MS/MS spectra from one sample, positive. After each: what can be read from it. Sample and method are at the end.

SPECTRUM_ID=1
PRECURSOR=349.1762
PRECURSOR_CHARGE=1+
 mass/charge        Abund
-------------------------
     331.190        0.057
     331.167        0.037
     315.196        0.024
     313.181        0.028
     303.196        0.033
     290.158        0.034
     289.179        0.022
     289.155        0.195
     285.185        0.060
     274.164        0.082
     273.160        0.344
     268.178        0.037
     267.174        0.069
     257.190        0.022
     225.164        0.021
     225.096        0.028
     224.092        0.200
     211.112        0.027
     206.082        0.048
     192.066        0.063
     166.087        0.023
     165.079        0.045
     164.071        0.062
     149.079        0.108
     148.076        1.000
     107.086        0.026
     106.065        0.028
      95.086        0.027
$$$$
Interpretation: C18H25N2O5+; most likely C18H24N2O5 as [M+H]+. No structure assigned. This scan alone may not settle the call. Estimated probability 0.73. Retention time: 198 s.

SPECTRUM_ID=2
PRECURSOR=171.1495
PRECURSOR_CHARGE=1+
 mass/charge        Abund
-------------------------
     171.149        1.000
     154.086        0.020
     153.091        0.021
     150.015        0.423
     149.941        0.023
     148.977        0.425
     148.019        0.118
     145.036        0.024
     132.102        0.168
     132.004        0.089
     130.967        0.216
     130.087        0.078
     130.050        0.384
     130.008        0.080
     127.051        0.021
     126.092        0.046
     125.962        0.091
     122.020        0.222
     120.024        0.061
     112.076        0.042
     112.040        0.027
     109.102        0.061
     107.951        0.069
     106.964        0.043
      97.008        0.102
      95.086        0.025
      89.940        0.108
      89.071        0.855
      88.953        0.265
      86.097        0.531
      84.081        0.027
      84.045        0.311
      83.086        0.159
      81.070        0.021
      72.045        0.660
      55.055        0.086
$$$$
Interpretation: Main product ions: 89.071 C3H9N2O+, 86.097 C5H12N+, 72.045 C3H6NO+. C9H19N2O+; most likely C9H18N2O as [M+H]+. No structure assigned. Retention time: 199 s.

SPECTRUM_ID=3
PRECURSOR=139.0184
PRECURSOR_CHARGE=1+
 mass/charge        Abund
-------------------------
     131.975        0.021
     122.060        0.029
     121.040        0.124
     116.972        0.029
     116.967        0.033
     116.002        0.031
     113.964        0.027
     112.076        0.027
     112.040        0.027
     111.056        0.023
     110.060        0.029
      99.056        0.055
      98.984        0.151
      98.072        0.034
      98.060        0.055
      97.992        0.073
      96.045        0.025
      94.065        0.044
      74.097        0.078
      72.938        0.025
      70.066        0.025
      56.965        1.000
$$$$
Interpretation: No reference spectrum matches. Formula: undetermined. Retention time: 203 s.

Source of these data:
Species: Mus musculus
MS platform: Q-Exactive
Sample: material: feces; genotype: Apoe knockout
Study: ApoEKO IHC mousegut
